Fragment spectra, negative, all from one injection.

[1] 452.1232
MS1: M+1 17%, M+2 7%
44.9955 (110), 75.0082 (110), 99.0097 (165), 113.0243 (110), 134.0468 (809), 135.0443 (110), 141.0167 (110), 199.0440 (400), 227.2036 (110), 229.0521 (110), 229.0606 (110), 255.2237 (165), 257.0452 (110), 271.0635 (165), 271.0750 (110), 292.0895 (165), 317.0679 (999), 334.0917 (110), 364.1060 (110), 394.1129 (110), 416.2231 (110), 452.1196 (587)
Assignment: Low-mass fragments fit 113.0243 C5H5O3-, 99.0097 C4H3O3-, 75.0082 C2H3O3-. Ranked ion formulas (unconfirmed): C20H22NO11- 0.17. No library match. Observed at 2.8 min.

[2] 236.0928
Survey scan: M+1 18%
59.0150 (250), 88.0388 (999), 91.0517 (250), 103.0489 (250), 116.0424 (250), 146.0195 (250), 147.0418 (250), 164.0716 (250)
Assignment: Composition C12H14NO4-; not identified further. Some main peaks are unassigned, so the spectrum may be mixed. Observed at 2.6 min.

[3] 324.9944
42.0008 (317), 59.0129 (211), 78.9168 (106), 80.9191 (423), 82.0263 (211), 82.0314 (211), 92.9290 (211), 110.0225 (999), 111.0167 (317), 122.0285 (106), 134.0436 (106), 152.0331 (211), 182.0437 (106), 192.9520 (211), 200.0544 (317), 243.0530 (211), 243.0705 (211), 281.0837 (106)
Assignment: Neutral losses: C5H8O4 to 192.9520. Low-mass fragments fit 59.0129 C2H3O2-. Formula: undetermined. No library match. Observed at 2.7 min.

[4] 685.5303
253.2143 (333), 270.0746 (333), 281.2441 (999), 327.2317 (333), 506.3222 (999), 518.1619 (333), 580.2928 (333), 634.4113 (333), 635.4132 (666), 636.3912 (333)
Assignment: Ion formula probably C38H74N2O6P-. This scan alone may not settle the call. Observed at 2.7 min.

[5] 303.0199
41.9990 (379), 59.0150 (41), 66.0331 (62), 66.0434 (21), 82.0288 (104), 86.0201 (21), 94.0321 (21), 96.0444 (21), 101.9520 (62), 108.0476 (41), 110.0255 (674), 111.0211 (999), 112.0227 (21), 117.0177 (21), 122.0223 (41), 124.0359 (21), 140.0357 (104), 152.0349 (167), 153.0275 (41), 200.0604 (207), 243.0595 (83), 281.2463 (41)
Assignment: Low-mass fragments fit 110.0255 C5H4NO2-. Formula: undetermined. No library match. The spectrum may be mixed. Observed at 2.7 min.

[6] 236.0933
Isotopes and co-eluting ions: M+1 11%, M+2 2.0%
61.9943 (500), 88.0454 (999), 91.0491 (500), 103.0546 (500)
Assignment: Ion formula probably C12H14NO4-. Some main peaks are unassigned, so the spectrum may be mixed. Observed at 2.7 min.

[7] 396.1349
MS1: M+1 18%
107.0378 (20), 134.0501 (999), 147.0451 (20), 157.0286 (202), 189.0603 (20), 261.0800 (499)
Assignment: Formula: undetermined. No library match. Observed at 2.8 min.

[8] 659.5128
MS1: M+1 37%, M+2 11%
78.9580 (666, O3P-), 168.0331 (333), 253.2096 (333), 303.2309 (999), 304.2349 (333), 478.2777 (333), 528.3954 (333), 541.1753 (333)
Assignment: A weak lead: SM 31:1;O2, C36H73N2O6P, [M-H]-. Observed at 2.8 min.

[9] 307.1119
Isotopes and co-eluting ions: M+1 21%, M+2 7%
41.9990 (400, CNO-), 43.0002 (200), 61.9887 (599), 74.0342 (200), 75.0082 (200, C2H3O3-), 83.0270 (200), 91.0557 (999, C7H7-), 98.0222 (400), 129.0383 (799, C6H9OS-), 134.0566 (200), 137.0701 (400), 147.0501 (599), 189.0544 (400, C11H9O3-), 189.0641 (200), 215.0687 (200), 229.1308 (200)
Assignment: Composition C15H19N2O3S-; not identified further. This scan alone may not settle the call. Observed at 2.8 min.

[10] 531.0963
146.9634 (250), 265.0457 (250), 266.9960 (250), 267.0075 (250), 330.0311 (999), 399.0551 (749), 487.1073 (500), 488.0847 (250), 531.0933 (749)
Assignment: Neutral losses: CO2 to 487.1073, C5H8O4 to 399.0551. Formula: undetermined. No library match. Observed at 2.7 min.

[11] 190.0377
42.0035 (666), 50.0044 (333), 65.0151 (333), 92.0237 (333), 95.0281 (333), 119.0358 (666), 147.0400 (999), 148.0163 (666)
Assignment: C7H4N5O2-; most likely C7H5N5O2 as [M-H]-. No structure assigned. Some main peaks are unassigned, so the spectrum may be mixed. Observed at 2.7 min.

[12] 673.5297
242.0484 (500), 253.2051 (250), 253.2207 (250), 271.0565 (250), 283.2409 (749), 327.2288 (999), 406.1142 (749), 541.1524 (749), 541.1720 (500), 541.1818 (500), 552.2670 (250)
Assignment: Ion formula probably C37H74N2O6P-. Observed at 2.8 min.

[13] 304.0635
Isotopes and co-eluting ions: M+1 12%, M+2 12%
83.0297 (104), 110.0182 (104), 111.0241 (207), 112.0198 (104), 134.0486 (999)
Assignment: [M+Cl]- of C10H13N5O4; best candidate, uncertain: Adenosine, Nc1ncnc2c1ncn2C1OC(CO)C(O)C1O. The selected precursor is its M+2 isotope peak. Observed at 2.7 min.

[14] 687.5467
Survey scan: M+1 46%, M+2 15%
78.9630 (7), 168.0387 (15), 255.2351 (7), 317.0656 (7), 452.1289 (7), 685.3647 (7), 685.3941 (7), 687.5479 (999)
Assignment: C38H76N2O6P-; most likely C38H77N2O6P as [M-H]-. No structure assigned. Observed at 2.7 min.

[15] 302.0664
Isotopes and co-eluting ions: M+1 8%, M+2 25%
41.9981 (51, CNO-), 74.0270 (101), 112.0570 (51), 134.0486 (999, C4H9ClN3-), 154.1578 (51), 155.1661 (51), 166.1516 (51), 224.1894 (101)
Assignment: Likely Adenosine, Nc1ncnc2c1ncn2C1OC(CO)C(O)C1O or a close isomer (C10H13N5O4, [M+Cl]-). Another ion of the same compound would help confirm this. Observed at 2.7 min.

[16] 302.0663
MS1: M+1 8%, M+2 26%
66.0377 (65), 74.0233 (98), 82.0301 (65, C4H4NO-), 96.0334 (33), 108.0477 (33), 110.0240 (616, C5H4NO2-), 111.0226 (363), 111.0508 (65), 117.0177 (33), 122.0207 (33), 134.0469 (999), 140.0274 (33), 140.0340 (65), 152.0366 (98), 153.0240 (33), 200.0585 (98), 243.0639 (98, C9H12ClN4O2- loss of CHNO2)
Assignment: Likely Adenosine, Nc1ncnc2c1ncn2C1OC(CO)C(O)C1O or a close isomer (C10H13N5O4, [M+Cl]-). Another ion of the same compound would help confirm this. Observed at 2.7 min.

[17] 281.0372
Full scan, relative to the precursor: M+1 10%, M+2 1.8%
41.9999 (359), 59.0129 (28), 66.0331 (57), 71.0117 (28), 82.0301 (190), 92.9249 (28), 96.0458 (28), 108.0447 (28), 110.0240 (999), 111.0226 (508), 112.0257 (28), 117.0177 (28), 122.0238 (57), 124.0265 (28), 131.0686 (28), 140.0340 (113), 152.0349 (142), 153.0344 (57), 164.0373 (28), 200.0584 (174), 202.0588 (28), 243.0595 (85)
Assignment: Low-mass fragments fit 82.0301 C4H4NO-. Ranked ion formulas (unconfirmed): C8H14N2O5PS- 0.22. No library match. Observed at 2.7 min.

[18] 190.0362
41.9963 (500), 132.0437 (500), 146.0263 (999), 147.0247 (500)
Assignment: Ion formula probably C7H4N5O2-. This scan alone may not settle the call. Some main peaks are unassigned, so the spectrum may be mixed. Observed at 2.6 min.

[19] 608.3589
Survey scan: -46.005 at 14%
44.9956 (32), 59.0118 (62), 61.9899 (32), 92.9250 (32), 94.9241 (94), 166.9985 (32), 168.0388 (62), 224.0737 (62), 270.0746 (123), 270.0861 (32), 281.2488 (999, C18H33O2-), 282.2513 (32), 283.2483 (32), 301.2208 (32), 303.2239 (94), 305.2434 (62), 305.2606 (32), 359.1098 (32), 534.3202 (640, C26H49NO8P- loss of C3H6O2), 535.3308 (62), 556.2969 (62), 558.3137 (62)
Assignment: Ion formula probably C29H55NO10P-. This scan alone may not settle the call. Observed at 2.7 min.

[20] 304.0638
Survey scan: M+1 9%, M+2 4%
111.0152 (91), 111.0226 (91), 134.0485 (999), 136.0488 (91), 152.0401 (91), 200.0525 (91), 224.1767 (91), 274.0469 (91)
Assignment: [M+Cl]- of C10H13N5O4, probably Adenosine, Nc1ncnc2c1ncn2C1OC(CO)C(O)C1O. The selected precursor is its M+2 isotope peak. Observed at 2.7 min.

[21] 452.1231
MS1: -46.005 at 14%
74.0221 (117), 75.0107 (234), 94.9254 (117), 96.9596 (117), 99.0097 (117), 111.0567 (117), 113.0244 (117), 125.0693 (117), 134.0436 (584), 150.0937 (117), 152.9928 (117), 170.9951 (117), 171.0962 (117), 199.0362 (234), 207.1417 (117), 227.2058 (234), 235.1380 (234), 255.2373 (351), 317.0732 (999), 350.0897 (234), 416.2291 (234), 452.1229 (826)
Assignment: Low-mass fragments fit 113.0244 C5H5O3-, 111.0567 C5H7N2O-, 99.0097 C4H3O3-. Formula: undetermined. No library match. Observed at 2.7 min.

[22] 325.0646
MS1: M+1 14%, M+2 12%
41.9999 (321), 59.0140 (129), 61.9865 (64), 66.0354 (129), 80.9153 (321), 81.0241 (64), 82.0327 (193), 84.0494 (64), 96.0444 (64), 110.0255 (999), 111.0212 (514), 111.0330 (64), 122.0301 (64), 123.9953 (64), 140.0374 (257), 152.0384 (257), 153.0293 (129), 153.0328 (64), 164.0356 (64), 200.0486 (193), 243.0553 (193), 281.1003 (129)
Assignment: Low-mass fragments fit 110.0255 C5H4NO2-, 66.0354 C4H4N-, 59.0140 C2H3O2-. Ranked ion formulas (unconfirmed): C17H13N2O3S- 0.19. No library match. Observed at 2.6 min.

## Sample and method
Sample origin: Homo sapiens
MS platform: ABI Sciex 6600 TripleTOF
Sample: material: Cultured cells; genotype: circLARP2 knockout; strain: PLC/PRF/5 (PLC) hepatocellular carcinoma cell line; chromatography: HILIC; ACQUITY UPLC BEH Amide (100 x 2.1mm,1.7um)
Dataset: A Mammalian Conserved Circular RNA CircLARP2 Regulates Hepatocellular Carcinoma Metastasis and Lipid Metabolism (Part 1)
